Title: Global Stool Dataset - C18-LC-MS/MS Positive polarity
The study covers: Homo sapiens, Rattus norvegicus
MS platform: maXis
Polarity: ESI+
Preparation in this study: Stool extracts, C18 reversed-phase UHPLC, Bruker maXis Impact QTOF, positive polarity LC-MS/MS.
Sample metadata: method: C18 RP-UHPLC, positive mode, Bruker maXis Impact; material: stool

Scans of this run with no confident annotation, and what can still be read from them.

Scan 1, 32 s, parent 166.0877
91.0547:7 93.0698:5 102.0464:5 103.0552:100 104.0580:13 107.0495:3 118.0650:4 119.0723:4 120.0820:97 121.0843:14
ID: Ion formula probably C9H12NO2+.

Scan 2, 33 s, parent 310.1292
103.0541:12[C8H7+] 112.0375:14[C5H6NO2+] 120.0804:100[C8H10N+] 121.0815:15 123.0780:49 124.0854:12 132.0809:30[C9H10N+] 136.0757:46[C8H10NO+] 144.0490:48 144.0816:14[C10H10N+] 154.0464:16 165.0565:20 166.0865:19[C9H12NO2+] 176.0708:20[C10H10NO2+] 195.1177:12 202.0856:13[C12H12NO2+] 212.0908:17[C10H14NO4+ (C5H6O2 lost)] 213.1219:29 215.1352:12 238.0995:20 264.1225:24[C14H18NO4+ (CH2O2 lost)] 292.1163:30[C15H18NO5+ (H2O lost)]
ID: Composition C15H20NO6+; not identified further. This scan alone may not settle the call. Estimated probability 0.91.

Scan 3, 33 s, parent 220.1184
95.0496:19[C6H7O+] 98.0250:36 113.0590:29[C6H9O2+] 120.0807:17[C8H10N+] 122.0582:60[C7H8NO+ (C2H10O4 lost)] 124.0749:100[C7H10NO+ (C2H8O4 lost)] 125.0789:15 130.0656:27[C9H8N+ (H10O5 lost)] 132.0426:32[C8H6NO+ (CH12O4 lost)] 132.1011:24[C6H14NO2+ (C3H4O3 lost)] 134.0560:20 142.0845:80[C7H12NO2+ (C2H6O3 lost)] 143.0861:15 156.1010:16[C8H14NO2+ (CH2O2 + H2O lost)] 157.0757:25 157.1045:17 158.0591:51 160.0958:29[C7H14NO3+ (*CNC(=O)C(O)C(C)(C)CO)] 173.1288:20 184.0946:64[C9H14NO3+ (2 H2O lost)] 202.1055:57[C9H16NO4+ (H2O lost)] 220.1174:15[precursor]
ID: [M+H]+ of C9H17NO5, probably pantothenic acid, CC(C)(CO)C(O)C(=O)NCCC(=O)O. Estimated probability 0.82.
Possible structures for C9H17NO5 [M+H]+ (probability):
  0.82 pantothenic acid, CC(C)(CO)C(O)C(=O)NCCC(=O)O
  0.04 3-[(2,4-dihydroxy-4-methylpentanoyl)amino]propanoic acid, CC(C)(O)CC(O)C(=O)NCCC(=O)O
  0.14 other

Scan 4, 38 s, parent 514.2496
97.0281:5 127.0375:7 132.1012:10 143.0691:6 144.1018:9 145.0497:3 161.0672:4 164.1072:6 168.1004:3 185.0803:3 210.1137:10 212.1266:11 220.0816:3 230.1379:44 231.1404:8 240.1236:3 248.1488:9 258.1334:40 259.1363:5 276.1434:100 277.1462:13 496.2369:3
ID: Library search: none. Formula candidates: C25H40NO8S+ (score 0.15, explains 100%).

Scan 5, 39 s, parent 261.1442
102.0539:21[C4H8NO2+] 103.0570:10 110.0702:10 120.0805:16[C8H10N+] 123.0458:8 123.0789:21[C8H11O+] 124.1118:7[C8H14N+] 127.0446:7 129.0661:9[C5H9N2O2+] 132.1019:39[C6H14NO2+] 133.1044:9 143.1186:15[C7H15N2O+] 148.1090:7 152.0695:9[C8H10NO2+] 152.1052:7[C9H14NO+] 186.0895:8 196.1438:10 197.1278:100[C10H17N2O2+ (CH2O2 + H2O lost)] 198.1310:11 242.1487:29 243.1319:19[C11H19N2O4+ (H2O lost)] 259.0685:9
ID: Ion formula probably C11H21N2O5+. Class: Carboxylic acids and derivatives. Estimated probability 0.80.

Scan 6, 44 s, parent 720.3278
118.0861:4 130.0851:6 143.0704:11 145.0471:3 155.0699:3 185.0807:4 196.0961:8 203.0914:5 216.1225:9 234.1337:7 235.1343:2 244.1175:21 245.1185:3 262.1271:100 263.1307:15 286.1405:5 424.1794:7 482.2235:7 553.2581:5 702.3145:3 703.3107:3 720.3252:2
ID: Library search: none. Formula candidates: C36H50NO14+ (score 0.22, explains 97%); C42H46N3O8+ (score 0.09, explains 97%).

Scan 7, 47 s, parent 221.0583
103.0541:24[C8H7+] 105.0692:10[C8H9+] 107.0606:22[C6H7N2+] 108.0679:48 118.0635:10[C8H8N+] 119.0721:16 120.0805:62[C8H10N+] 130.0647:12[C9H8N+ (CH2ClN3 lost)] 132.0436:11 134.0598:22 135.0422:11 142.0872:9 143.0736:18 157.0762:10[C10H9N2+ (HClN2 lost)] 158.0616:20 158.0945:38 169.0616:13 176.1071:33 178.1003:11 185.0807:100[C10H9N4+ (HCl lost)] 186.0891:79 221.0585:35[precursor]
ID: Ion formula probably C10H10ClN4+. Estimated probability 0.52.
Possible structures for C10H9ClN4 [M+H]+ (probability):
  0.15 Cc1cc2cc3n(c2nn1)N=C(Cl)CC3
  0.85 other

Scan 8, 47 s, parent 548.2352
97.0272:9[C5H5O2+] 110.0702:6 120.0807:14[C8H10N+] 127.0417:8 132.0815:11[C9H10N+] 143.0696:10[C7H11O3+] 145.0503:8[C6H9O4+] 166.0850:18[C9H12NO2+] 173.1291:16 178.0858:10[C10H12NO2+] 201.1237:11 203.1009:12 229.1166:10 244.0957:21[C14H14NO3+] 246.1106:12[C14H16NO3+] 264.1223:40[C14H18NO4+] 265.1296:8 272.1594:6 292.1169:67[C15H18NO5+] 293.1206:13 310.1286:100[C15H20NO6+] 311.1288:20
ID: Ion formula probably C24H38NO13+. Estimated probability 0.62.

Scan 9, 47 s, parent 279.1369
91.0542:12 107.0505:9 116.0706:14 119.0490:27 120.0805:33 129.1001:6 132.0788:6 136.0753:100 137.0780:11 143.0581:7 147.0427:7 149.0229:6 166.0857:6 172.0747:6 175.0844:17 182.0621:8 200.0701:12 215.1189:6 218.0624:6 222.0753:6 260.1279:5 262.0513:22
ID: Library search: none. Formula candidates: C11H23N2O4S+ (score 0.17, explains 70%). Low-mass fragments fit 120.0805 C8H10N+, 116.0706 C5H10NO2+, 91.0542 C7H7+. Possible markers: 120.0805 (phenylalanine immonium).

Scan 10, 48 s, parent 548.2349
97.0281:8[C5H5O2+] 120.0801:14[C8H10N+] 127.0387:8[C6H7O3+] 132.0807:9[C9H10N+] 143.0689:8[C7H11O3+] 166.0856:20[C9H12NO2+] 173.1275:7 178.0848:15[C10H12NO2+] 198.0906:6[C13H12NO+] 201.1240:8 203.1023:10 229.1181:5 244.0966:18[C14H14NO3+] 246.1125:9[C14H16NO3+] 264.1230:35[C14H18NO4+] 265.1243:6 272.1594:8 282.1339:11[C14H20NO5+] 292.1177:63[C15H18NO5+] 293.1198:9 310.1284:100[C15H20NO6+] 311.1313:21
ID: Ion formula probably C24H38NO13+. Estimated probability 0.62.

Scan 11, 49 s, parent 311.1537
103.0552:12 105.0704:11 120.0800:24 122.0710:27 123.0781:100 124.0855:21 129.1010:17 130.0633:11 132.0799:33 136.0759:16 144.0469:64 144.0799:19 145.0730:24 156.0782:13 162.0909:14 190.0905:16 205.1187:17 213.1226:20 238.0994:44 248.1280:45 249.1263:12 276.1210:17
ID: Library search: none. Formula candidates: C14H23N4O2S+ (score 0.36, explains 83%). Low-mass fragments fit 105.0704 C8H9+.

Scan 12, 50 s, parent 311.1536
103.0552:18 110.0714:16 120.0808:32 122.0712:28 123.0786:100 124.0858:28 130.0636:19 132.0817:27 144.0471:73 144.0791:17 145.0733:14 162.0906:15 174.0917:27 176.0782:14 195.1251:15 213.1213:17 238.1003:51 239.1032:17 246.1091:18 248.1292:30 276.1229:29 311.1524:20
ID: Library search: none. Formula candidates: C14H23N4O2S+ (score 0.32, explains 79%). Low-mass fragments fit 120.0808 C8H10N+. Possible markers: 120.0808 (phenylalanine immonium).

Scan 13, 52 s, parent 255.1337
94.0642:5[C6H8N+] 106.0640:3 118.0633:3 120.0802:16[C8H10N+] 122.0609:4 131.0819:3 132.0792:11[C9H10N+] 133.0878:15 134.0947:21[C9H12N+] 143.0726:5 146.0957:15[C10H12N+] 148.0737:3 148.1115:100[C10H14N+] 149.1145:9 150.0910:4[C9H12NO+] 158.0952:16[C11H12N+ (CH7NO4 lost)] 160.0991:4 163.1226:6[C10H15N2+ (C2H4O4 lost)] 173.1063:4 175.1231:24[C11H15N2+ (CH4O4 lost)] 176.1062:7[C11H14NO+ (CH5NO3 lost)] 192.0995:4
ID: Likely formula C12H18N2O4 ([M+H]+, ion C12H19N2O4+). Estimated probability 0.88.
Possible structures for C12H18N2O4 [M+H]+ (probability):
  0.30 pyrraline, NC(CCCCn1c(C=O)ccc1CO)C(=O)O
  0.70 other

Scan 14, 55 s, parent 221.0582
95.0607:5[C5H7N2+] 103.0549:26[C8H7+] 107.0600:24[C6H7N2+] 108.0678:65 109.0707:5 110.0707:4 120.0801:90[C8H10N+] 127.0407:4 130.0629:5 134.0611:7 158.0905:4 159.0805:11 163.1293:6 166.0853:10 169.0637:13 170.0715:14[C10H8N3+ (H2ClN lost)] 185.0808:87[C10H9N4+ (HCl lost)] 186.0891:100 187.0918:9 190.0619:6 204.0776:5 221.0573:23[precursor]
ID: Likely formula C10H9ClN4 ([M+H]+, ion C10H10ClN4+). Estimated probability 0.73.
Possible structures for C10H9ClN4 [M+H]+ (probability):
  0.11 4-N-(6-chloropyridazin-3-yl)benzene-1,4-diamine, Nc1ccc(Nc2ccc(Cl)nn2)cc1
  0.05 Nc1ccc(Nc2nccc(Cl)n2)cc1 (in silico)
  0.84 other

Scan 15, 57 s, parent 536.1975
97.0272:18[C5H5O2+] 120.0816:10[C8H10N+] 127.0376:13[C6H7O3+] 129.1035:15 136.0764:11[C8H10NO+] 143.0692:31[C7H11O3+] 154.0480:32[C7H8NO3+] 159.0924:12 160.0378:14[C9H6NO2+] 166.0475:28 178.0492:19[C9H8NO3+] 188.0696:18[C11H10NO2+] 190.0514:10 196.0593:47[C9H10NO4+] 203.0896:15[C9H15O5+] 244.0582:13[C13H10NO4+] 262.0719:13[C13H12NO5+] 267.1687:17 280.0811:29[C13H14NO6+] 298.0916:100[C13H16NO7+] 299.0947:17 316.1047:20
ID: Likely formula C22H33NO14 ([M+H]+, ion C22H34NO14+). Estimated probability 0.83.

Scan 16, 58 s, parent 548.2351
97.0282:5[C5H5O2+] 120.0806:12[C8H10N+] 127.0386:5[C6H7O3+] 132.0813:11[C9H10N+] 143.0681:9 161.0676:4 166.0861:23[C9H12NO2+] 178.0857:15[C10H12NO2+] 198.0916:3 202.0843:3 228.1019:3 244.0960:10[C14H14NO3+] 246.1124:7[C14H16NO3+] 264.1230:35[C14H18NO4+] 265.1264:4 282.1329:7[C14H20NO5+] 292.1181:46[C15H18NO5+] 293.1204:8 310.1287:100[C15H20NO6+] 311.1317:17 312.1348:3 530.2228:3
ID: Ion formula probably C24H38NO13+. Estimated probability 0.62.

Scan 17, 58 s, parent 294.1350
103.0540:8[C8H7+] 110.0698:13 120.0806:100[C8H10N+] 121.0813:17 122.0710:10 130.0857:8[C6H12NO2+] 132.0779:9 136.0755:17[C8H10NO+] 137.0814:9[C5H13O4+] 145.0722:9 149.0616:10 151.1242:8 158.0950:7[C11H12N+] 166.0863:25[C9H12NO2+] 186.0946:8 188.0719:8 215.0828:7 229.1298:8 231.1102:12 232.0952:14[C13H14NO3+ (C2H6O2 lost)] 257.0874:8 276.1376:8
ID: Ion formula probably C15H20NO5+. Estimated probability 0.58.

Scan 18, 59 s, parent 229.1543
54.0079:6 105.0706:10[C8H9+] 110.0751:8 110.0950:6[C7H12N+] 111.0544:41[C5H7N2O+] 114.0385:13 116.0704:100[C5H10NO2+] 117.0705:12[C9H9+] 130.0649:12[C9H8N+ (C2H13NO3 lost)] 132.1037:6 135.0310:7 135.0657:7 137.0624:9 142.0841:8 146.0531:10 155.0814:9[C7H11N2O2+ (C4H10O lost)] 161.0989:8 167.0641:6 183.0771:23 187.1122:6 213.0639:6 213.1372:6
ID: Likely formula C11H20N2O3 ([M+H]+, ion C11H21N2O3+). This scan alone may not settle the call. Estimated probability 0.75.

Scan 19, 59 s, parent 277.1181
103.0521:20 110.0707:44 116.0695:18[C5H10NO2+] 120.0800:59[C8H10N+] 129.1017:33[C6H13N2O+] 130.0638:25[C9H8N+] 132.0700:18 144.0826:26 146.0357:18 146.0586:17[C9H8NO+] 149.0237:34[C8H5O3+] 150.0620:20 150.1301:18 151.0528:18[C12H7+] 159.0889:19 167.0948:27 175.0849:33[C10H11N2O+] 182.0604:23[C12H8NO+ (C2H9NO3 lost)] 194.1182:18[C11H16NO2+ (C3HNO2 lost)] 206.0866:20 210.1068:18 262.0515:100
ID: Ion formula probably C14H17N2O4+. This scan alone may not settle the call. Estimated probability 0.83.

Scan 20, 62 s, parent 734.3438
132.1009:9[C6H14NO2+] 143.0704:8[C7H11O3+] 146.0574:4 188.0685:4[C11H10NO2+] 203.0914:5[C9H15O5+] 210.1138:12 212.1242:4 222.1057:4 230.1379:21[C11H20NO4+] 231.1404:4 248.1456:10 249.1493:5 257.0173:5 258.1327:37[C12H20NO5+] 259.1347:13 276.1434:100[C12H22NO6+] 277.1461:25 278.1408:7 282.1151:4[C10H20NO8+] 294.1557:10[C12H24NO7+] 450.2368:4 496.2362:19[C21H38NO12+]
ID: Ion formula probably C30H56NO19+. Estimated probability 0.70.

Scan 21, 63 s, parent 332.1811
102.0543:29[C4H8NO2+] 128.0706:30[C6H10NO2+] 130.0666:30 130.0849:54[C6H12NO2+] 132.0818:27 132.1017:38[C6H14NO2+] 136.0741:21[C8H10NO+] 142.0871:52[C7H12NO2+] 143.0806:23[C6H11N2O2+] 144.0800:40[C10H10N+] 148.0377:33[C8H6NO2+] 155.0819:30[C7H11N2O2+] 159.0922:40[C10H11N2+] 173.0917:80[C7H13N2O3+] 175.0860:33[C10H11N2O+] 175.1053:37[C7H15N2O3+] 187.1062:100[C8H15N2O3+] 197.1311:35 217.1163:26[C9H17N2O4+] 229.1539:22[C11H21N2O3+] 231.1684:32[C11H23N2O3+] 243.1330:30[C11H19N2O4+ (C3H7NO2 lost)]
ID: Likely formula C14H25N3O6 ([M+H]+, ion C14H26N3O6+). This scan alone may not settle the call. Estimated probability 0.89.

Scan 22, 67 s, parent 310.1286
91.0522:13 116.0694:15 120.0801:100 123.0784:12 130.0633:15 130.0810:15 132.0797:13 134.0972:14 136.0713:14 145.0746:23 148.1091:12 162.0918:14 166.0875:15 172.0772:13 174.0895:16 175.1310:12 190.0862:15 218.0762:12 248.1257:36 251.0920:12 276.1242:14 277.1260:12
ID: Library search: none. No confident formula. Losses from the precursor: C6H8O6 to 134.0972, C6H12O6 to 130.0633. Low-mass fragments fit 116.0694 C5H10NO2+.
